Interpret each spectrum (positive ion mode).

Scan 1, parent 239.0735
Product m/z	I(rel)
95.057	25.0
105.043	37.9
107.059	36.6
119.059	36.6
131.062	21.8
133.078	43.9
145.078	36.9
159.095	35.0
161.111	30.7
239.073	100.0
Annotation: No confident formula. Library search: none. Observed at 2.8 min.

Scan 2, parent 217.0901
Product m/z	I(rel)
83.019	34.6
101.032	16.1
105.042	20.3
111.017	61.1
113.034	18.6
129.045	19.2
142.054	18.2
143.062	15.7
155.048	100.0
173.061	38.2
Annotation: No confident formula. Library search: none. Observed at 2.8 min.

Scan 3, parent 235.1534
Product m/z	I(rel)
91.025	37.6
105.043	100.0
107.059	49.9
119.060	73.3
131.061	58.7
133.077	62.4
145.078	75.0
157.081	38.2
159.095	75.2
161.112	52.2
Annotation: By mass alone: 119.060 C7H7N2+. No confident formula. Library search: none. Observed at 2.9 min.

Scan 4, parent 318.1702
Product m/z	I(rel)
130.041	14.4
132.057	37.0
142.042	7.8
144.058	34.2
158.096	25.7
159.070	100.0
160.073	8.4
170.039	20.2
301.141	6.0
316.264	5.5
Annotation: Ion formula probably C18H24NO4+. This scan alone may not settle the call. Much of the strong signal is not assigned to this ion. Observed at 2.9 min.

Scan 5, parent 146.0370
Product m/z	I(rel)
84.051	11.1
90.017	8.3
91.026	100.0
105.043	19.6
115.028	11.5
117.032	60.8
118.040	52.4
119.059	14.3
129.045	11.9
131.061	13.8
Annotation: No confident formula. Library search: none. Observed at 2.9 min.

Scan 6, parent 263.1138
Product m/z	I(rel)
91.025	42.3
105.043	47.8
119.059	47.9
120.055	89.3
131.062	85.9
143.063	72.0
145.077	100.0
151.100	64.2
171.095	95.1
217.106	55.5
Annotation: By mass alone: 120.055 C6H6N3+. No confident formula. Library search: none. Observed at 2.9 min.

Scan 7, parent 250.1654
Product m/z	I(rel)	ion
119.060	7.6
133.077	12.0
147.094	7.3
161.111	7.3
187.129	12.2
204.157	14.8
232.154	100.0	C11H22NO4+ (loss of H2O)
233.157	13.2
234.169	45.0
250.165	31.7	C11H24NO5+ (precursor)
Annotation: Likely formula C11H23NO5 ([M+H]+, ion C11H24NO5+). Observed at 3.0 min.
Chance of each structure for C11H23NO5 [M+H]+: 1-butyl-2,6-bis(hydroxymethyl)piperidine-3,4,5-triol, CCCCN1C(CO)C(O)C(O)C(O)C1CO (20%); other (80%)

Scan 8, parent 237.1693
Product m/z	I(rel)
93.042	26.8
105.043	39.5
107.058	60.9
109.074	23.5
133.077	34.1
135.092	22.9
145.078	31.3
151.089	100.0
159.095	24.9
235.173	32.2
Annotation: By mass alone: 135.092 C8H11N2+. No confident formula. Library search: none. Observed at 3.0 min.

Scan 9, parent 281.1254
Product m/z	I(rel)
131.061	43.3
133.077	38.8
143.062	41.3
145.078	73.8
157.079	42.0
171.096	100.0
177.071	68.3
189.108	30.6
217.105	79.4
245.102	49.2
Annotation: No confident formula. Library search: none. Observed at 3.0 min.

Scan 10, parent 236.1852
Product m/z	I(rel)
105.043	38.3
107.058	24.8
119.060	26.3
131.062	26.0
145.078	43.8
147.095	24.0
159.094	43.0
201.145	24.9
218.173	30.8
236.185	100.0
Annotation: By mass alone: 119.060 C7H7N2+. No confident formula. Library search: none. Observed at 3.1 min.

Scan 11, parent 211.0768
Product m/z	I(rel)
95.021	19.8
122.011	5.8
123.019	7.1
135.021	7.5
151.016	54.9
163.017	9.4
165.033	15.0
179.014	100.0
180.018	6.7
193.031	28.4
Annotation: Precursor loses C2H6O to 165.033. No confident formula. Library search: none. Observed at 3.1 min.

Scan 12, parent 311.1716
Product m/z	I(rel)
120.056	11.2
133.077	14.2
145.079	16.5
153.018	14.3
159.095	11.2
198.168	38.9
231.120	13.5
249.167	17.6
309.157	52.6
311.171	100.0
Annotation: No confident formula. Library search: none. Observed at 3.1 min.

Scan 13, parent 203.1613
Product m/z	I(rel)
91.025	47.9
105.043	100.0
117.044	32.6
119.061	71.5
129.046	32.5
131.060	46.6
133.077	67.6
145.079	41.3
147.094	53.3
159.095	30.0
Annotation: No confident formula. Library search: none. Observed at 3.1 min.

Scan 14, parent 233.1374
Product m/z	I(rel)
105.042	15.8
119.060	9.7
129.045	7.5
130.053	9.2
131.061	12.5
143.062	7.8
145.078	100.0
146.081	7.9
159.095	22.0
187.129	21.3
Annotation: By mass alone: 119.060 C7H7N2+. No confident formula. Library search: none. Observed at 3.2 min.

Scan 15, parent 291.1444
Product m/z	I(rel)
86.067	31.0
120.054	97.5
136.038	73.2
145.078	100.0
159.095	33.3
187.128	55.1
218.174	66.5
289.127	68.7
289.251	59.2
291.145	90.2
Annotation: No confident formula. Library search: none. Observed at 3.2 min.

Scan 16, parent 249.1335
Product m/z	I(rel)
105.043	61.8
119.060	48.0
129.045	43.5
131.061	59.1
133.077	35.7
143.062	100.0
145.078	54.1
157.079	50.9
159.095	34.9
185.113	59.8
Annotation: By mass alone: 129.045 C8H5N2+, 119.060 C7H7N2+. No confident formula. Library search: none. Observed at 3.2 min.

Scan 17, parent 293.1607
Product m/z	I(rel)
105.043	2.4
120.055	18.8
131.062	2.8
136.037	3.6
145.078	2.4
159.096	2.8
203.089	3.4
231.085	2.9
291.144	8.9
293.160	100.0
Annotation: By mass alone: 120.055 C6H6N3+. Candidate ion formulas, none certain: C14H21N4O3+, score 0.08. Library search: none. Observed at 3.2 min.

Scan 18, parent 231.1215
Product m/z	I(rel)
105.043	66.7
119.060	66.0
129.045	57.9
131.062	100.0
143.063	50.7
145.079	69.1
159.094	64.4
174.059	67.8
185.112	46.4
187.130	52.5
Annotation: By mass alone: 119.060 C7H7N2+. No confident formula. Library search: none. Observed at 3.3 min.

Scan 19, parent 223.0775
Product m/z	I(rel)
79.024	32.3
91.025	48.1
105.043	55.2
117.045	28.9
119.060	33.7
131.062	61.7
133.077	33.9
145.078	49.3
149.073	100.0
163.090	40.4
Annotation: No confident formula. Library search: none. Observed at 3.3 min.

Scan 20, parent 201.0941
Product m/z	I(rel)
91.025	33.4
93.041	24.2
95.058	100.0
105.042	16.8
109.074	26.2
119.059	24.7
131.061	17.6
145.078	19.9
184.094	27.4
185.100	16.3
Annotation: No confident formula. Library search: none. Observed at 3.3 min.

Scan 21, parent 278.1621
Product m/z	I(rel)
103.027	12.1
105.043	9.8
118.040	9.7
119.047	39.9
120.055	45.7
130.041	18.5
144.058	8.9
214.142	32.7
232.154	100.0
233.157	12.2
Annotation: By mass alone: 120.055 C6H6N3+. No confident formula. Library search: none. Observed at 3.3 min.

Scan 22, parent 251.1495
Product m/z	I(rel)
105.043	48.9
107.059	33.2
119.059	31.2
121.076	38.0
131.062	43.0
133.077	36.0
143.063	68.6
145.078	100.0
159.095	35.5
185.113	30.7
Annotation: By mass alone: 121.076 C7H9N2+. No confident formula. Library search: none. Observed at 3.3 min.

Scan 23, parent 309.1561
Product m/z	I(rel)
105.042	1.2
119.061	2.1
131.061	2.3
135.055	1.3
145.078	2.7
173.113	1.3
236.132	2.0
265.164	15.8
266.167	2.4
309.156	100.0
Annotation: Ion formula probably C14H21N4O4+. Observed at 3.4 min.

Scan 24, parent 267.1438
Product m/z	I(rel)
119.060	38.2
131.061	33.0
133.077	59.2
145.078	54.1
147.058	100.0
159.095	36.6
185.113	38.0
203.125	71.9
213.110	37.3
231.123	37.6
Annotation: Precursor loses 2 H2O to 231.123. By mass alone: 119.060 C7H7N2+. No confident formula. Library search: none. Observed at 3.4 min.

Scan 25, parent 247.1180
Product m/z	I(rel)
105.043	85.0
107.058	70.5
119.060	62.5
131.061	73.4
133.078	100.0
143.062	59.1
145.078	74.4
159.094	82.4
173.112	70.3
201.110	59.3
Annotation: By mass alone: 119.060 C7H7N2+. No confident formula. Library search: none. Observed at 3.4 min.

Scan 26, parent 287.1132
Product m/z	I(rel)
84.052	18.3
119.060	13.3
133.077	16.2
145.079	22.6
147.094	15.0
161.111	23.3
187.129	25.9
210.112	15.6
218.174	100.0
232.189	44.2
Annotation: Ion formula probably C12H16N4NaO3+. This ion alone may not settle the call. Much of the strong signal is not assigned to this ion. Observed at 3.4 min.

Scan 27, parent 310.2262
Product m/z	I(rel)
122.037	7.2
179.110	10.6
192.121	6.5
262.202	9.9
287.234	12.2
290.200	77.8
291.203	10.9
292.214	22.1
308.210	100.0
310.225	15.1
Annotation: Precursor loses H2O to 292.214. No confident formula. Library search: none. Observed at 3.5 min.

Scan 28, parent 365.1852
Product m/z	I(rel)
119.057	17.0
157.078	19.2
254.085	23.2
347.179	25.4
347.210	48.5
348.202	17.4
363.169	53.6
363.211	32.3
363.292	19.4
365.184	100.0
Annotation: Ion formula probably C22H25N2O3+. This scan alone may not settle the call. Observed at 3.5 min.

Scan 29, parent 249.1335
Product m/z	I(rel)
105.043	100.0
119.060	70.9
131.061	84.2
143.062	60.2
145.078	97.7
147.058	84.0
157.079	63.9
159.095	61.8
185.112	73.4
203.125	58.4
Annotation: By mass alone: 119.060 C7H7N2+. No confident formula. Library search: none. Observed at 3.6 min.

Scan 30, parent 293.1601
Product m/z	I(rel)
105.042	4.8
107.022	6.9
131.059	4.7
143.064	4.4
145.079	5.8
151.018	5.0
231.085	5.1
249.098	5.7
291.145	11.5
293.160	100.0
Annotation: No confident formula. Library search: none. Observed at 3.6 min.

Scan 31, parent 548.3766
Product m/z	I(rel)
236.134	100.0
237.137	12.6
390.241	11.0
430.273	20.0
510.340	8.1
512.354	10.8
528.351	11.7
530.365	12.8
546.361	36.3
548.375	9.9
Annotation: Precursor loses H2O to 530.365, 2 H2O to 512.354. No confident formula. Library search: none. Observed at 3.6 min.

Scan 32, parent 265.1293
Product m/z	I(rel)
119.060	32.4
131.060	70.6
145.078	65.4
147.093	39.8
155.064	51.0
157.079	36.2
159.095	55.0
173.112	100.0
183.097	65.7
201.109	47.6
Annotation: Ion formula probably C12H17N4O3+. This scan alone may not settle the call. Much of the strong signal is not assigned to this ion. Observed at 3.6 min.

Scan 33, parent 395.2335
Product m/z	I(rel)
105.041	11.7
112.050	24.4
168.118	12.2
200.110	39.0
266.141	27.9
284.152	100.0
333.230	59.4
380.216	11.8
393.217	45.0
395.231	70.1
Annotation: Ion formula probably C24H31N2O3+. Observed at 3.6 min.

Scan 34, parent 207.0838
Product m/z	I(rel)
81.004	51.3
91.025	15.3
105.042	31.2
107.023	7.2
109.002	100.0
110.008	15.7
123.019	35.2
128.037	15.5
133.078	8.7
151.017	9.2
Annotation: No confident formula. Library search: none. Observed at 3.6 min.

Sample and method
Organism listed for the study: Several mushrooms species
Mass spectrometer: impact HD
Extract: methanol
Setting: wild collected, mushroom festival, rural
Material: mushroom fruiting body tissue
Dataset: Mount Pisgah Mushrooms 2019 Samples
Tags: Mushrooms, Mount Pisgah
